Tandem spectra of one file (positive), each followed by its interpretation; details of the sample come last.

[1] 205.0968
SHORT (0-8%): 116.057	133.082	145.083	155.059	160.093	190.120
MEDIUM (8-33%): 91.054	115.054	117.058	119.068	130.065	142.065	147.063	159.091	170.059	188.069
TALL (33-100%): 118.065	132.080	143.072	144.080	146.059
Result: Precursor loses NH3 to 188.069, H2O + NH3 to 170.059, CH2O2 to 159.091, C2H5NO2 to 130.065. [M+H]+ of C11H12N2O2, probably Tryptophan, NC(Cc1c[nH]c2ccccc12)C(=O)O. Likely class: Indoles and derivatives. (p = 0.72). Retention time: 1.1 min.
Ranked candidates for C11H12N2O2 [M+H]+: Tryptophan, NC(Cc1c[nH]c2ccccc12)C(=O)O (72%); none of these (28%)

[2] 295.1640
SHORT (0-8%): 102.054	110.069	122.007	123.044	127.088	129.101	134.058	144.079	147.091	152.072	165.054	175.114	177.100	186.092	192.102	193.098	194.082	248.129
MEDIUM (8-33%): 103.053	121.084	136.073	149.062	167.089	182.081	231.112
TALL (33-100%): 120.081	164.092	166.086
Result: Best ion formula, uncertain: C15H23N2O4+. (p = 0.63). Retention time: 1.2 min.
Ranked candidates for C15H22N2O4 [M+H]+: H-Leu-Tyr-OH, CC(C)CC(N)C(=O)NC(Cc1ccc(O)cc1)C(=O)O (7%); 2-(6-aminohexanoylamino)-3-(4-hydroxyphenyl)propanoic acid, NCCCCCC(=O)NC(Cc1ccc(O)cc1)C(=O)O (6%); none of these (87%)

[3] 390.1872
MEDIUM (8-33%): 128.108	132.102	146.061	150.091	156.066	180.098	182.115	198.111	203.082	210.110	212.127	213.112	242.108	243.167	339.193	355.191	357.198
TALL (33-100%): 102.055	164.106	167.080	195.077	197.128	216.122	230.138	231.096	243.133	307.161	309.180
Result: Best ion formula, uncertain: C16H28N3O8+. The call may need more than this one scan. (p = 0.56). Retention time: 1.2 min.

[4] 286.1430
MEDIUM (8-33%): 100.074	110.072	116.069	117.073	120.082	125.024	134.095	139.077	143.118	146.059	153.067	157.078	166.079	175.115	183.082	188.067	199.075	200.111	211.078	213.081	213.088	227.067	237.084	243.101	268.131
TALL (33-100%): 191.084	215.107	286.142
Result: Precursor loses H2O to 268.131, C3H9N to 227.067. Best ion formula, uncertain: C17H20NO3+. (p = 0.84). Retention time: 1.2 min.

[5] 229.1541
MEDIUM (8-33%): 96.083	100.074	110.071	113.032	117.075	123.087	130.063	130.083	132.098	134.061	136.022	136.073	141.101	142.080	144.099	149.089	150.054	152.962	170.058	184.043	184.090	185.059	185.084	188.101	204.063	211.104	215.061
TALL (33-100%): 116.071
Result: Best ion formula, uncertain: C11H21N2O3+. This scan alone may not settle the call. (p = 0.77). Retention time: 1.3 min.

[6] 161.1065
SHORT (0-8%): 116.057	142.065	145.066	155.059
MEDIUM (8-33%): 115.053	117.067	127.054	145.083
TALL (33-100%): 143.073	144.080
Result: Precursor loses NH3 to 144.080. [M+H]+ of C10H12N2, probably Tryptamine, NCCc1c[nH]c2ccccc12. This scan alone may not settle the call. (p = 0.78). Retention time: 1.3 min.
Ranked candidates for C10H12N2 [M+H]+: Tryptamine, NCCc1c[nH]c2ccccc12 (78%); none of these (22%)

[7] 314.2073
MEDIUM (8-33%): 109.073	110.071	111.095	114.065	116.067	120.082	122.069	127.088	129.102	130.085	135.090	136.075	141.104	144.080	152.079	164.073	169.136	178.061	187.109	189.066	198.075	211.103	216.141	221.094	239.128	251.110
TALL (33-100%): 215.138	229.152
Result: Best ion formula, uncertain: C15H28N3O4+. This scan alone may not settle the call. (p = 0.71). Retention time: 1.3 min.

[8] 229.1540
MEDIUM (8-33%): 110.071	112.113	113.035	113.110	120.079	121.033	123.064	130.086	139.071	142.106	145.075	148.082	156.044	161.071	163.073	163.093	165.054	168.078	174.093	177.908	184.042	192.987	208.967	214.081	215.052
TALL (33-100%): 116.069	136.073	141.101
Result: Best ion formula, uncertain: C11H21N2O3+. This scan alone may not settle the call. Much of the strong signal is not assigned to this ion. Retention time: 1.3 min.

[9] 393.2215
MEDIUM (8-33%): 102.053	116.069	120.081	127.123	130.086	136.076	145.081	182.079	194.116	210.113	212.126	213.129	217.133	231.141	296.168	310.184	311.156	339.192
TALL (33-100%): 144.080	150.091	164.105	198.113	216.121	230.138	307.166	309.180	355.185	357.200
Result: Precursor loses 2 H2O to 357.200, 3 H2O to 339.192. Likely formula C17H32N2O8 ([M+H]+, ion C17H33N2O8+). This scan alone may not settle the call. (p = 0.78). Retention time: 1.3 min.

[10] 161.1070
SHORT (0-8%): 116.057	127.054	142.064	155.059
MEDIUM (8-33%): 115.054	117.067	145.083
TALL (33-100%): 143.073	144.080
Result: Precursor loses NH3 to 144.080. [M+H]+ of C10H12N2, probably Tryptamine, NCCc1c[nH]c2ccccc12. Likely class: Indoles and derivatives. (p = 0.83). Retention time: 1.4 min.
Ranked candidates for C10H12N2 [M+H]+: Tryptamine, NCCc1c[nH]c2ccccc12 (83%); none of these (17%)

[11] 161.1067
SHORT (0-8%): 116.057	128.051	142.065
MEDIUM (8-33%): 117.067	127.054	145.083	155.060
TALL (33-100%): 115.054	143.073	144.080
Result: Precursor loses NH3 to 144.080. [M+H]+ of C10H12N2, probably Tryptamine, NCCc1c[nH]c2ccccc12. Likely class: Indoles and derivatives. This scan alone may not settle the call. (p = 0.77). Retention time: 1.4 min.
Ranked candidates for C10H12N2 [M+H]+: Tryptamine, NCCc1c[nH]c2ccccc12 (77%); none of these (23%)

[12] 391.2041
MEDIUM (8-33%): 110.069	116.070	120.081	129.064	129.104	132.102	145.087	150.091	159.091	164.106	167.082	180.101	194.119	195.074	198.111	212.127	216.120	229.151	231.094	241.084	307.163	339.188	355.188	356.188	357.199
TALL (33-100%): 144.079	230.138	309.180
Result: Precursor loses C6H10O5 to 229.151. Best ion formula, uncertain: C17H31N2O8+. This scan alone may not settle the call. (p = 0.65). Retention time: 1.4 min.
Ranked candidates for C17H30N2O8 [M+H]+: CC(C)CC(NCC(=O)C(O)C(O)C(O)CO)C(=O)N1CCCC1C(=O)O (in silico) (11%); none of these (89%)

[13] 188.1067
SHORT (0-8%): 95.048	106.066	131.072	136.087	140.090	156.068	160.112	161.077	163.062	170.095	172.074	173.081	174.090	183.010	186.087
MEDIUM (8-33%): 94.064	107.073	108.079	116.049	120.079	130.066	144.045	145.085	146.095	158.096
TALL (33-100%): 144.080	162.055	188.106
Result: Precursor loses CH2O to 158.096, C2H2O to 146.095. Best ion formula, uncertain: C12H14NO+. (p = 0.75). Retention time: 1.4 min.
Ranked candidates for C12H13NO [M+H]+: N-(furan-2-ylmethyl)-4-methylaniline, Cc1ccc(NCc2ccco2)cc1 (15%); none of these (85%)

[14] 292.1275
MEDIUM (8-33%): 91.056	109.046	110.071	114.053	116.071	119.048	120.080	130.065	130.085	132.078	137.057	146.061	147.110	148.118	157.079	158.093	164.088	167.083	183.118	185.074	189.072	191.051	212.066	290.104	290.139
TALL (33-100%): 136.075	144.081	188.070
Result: Best ion formula, uncertain: C14H18N3O4+. This scan alone may not settle the call. (p = 0.80). Retention time: 1.6 min.
Ranked candidates for C14H17N3O4 [M+H]+: NC(CO)C(=O)NC(Cc1c[nH]c2ccccc12)C(=O)O (27%); none of these (73%)

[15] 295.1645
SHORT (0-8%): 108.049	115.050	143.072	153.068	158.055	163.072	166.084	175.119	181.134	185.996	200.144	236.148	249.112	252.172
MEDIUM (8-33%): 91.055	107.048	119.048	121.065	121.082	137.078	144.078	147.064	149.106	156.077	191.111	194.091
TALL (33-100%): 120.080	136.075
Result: Likely formula C15H22N2O4 ([M+H]+, ion C15H23N2O4+). Likely class: Carboxylic acids and derivatives. (p = 0.80). Retention time: 1.7 min.

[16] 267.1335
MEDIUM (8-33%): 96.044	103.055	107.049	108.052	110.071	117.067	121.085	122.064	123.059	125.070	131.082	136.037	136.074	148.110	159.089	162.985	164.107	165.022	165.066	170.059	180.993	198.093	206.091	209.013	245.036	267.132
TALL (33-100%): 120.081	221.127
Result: Precursor loses CH2O2 to 221.127. Best ion formula, uncertain: C13H19N2O4+. This scan alone may not settle the call. (p = 0.70). Retention time: 1.8 min.

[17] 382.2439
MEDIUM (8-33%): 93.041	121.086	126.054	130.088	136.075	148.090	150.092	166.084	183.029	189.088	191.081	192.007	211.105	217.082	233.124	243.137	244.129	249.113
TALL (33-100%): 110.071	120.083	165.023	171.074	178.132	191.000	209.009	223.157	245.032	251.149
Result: Best ion formula, uncertain: C18H32N5O4+. This scan alone may not settle the call. (p = 0.80). Retention time: 1.8 min.
Ranked candidates for C18H31N5O4 [M+H]+: CC(C)CC(NC(=O)C(CC(C)C)NC(=O)C(N)Cc1cnc[nH]1)C(=O)O (15%); CC(C)CC(N)C(=O)NC(Cc1cnc[nH]1)C(=O)NC(CC(C)C)C(=O)O (8%); CCC(C)C(NC(=O)C(NC(=O)C(N)Cc1cnc[nH]1)C(C)CC)C(=O)O (6%); CCC(C)C(NC(=O)C(N)Cc1cnc[nH]1)C(=O)NC(CC(C)C)C(=O)O (5%); CCC(C)C(NC(=O)C(Cc1cnc[nH]1)NC(=O)C(N)CC(C)C)C(=O)O (3%); none of these (63%)

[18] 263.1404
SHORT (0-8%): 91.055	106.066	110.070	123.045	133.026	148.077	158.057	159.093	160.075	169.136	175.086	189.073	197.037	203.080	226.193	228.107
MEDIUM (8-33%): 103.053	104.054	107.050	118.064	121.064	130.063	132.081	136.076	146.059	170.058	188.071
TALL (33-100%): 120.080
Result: Likely formula C14H18N2O3 ([M+H]+, ion C14H19N2O3+). (p = 0.80). Retention time: 1.8 min.

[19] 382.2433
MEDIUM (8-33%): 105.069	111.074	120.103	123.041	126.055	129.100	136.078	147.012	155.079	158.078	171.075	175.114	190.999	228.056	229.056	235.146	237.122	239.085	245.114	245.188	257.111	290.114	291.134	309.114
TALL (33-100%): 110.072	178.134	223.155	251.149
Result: Best ion formula, uncertain: C18H32N5O4+. This scan alone may not settle the call. (p = 0.67). Retention time: 1.9 min.
Ranked candidates for C18H31N5O4 [M+H]+: CCC(C)C(NC(=O)C(NC(=O)C(N)Cc1cnc[nH]1)C(C)CC)C(=O)O (10%); CC(C)CC(NC(=O)C(CC(C)C)NC(=O)C(N)Cc1cnc[nH]1)C(=O)O (8%); CC(C)CC(N)C(=O)NC(Cc1cnc[nH]1)C(=O)NC(CC(C)C)C(=O)O (7%); CCC(C)C(NC(=O)C(N)Cc1cnc[nH]1)C(=O)NC(CC(C)C)C(=O)O (7%); CCC(C)C(NC(=O)C(Cc1cnc[nH]1)NC(=O)C(N)CC(C)C)C(=O)O (6%); none of these (62%)

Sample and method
The study covers: Homo sapiens, Rattus norvegicus
Mass spectrometer: maXis
Preparation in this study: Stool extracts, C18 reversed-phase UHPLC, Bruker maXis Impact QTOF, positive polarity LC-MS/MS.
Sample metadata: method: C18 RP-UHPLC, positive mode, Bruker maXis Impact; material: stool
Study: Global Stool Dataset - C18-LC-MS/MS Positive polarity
Keywords: Stool
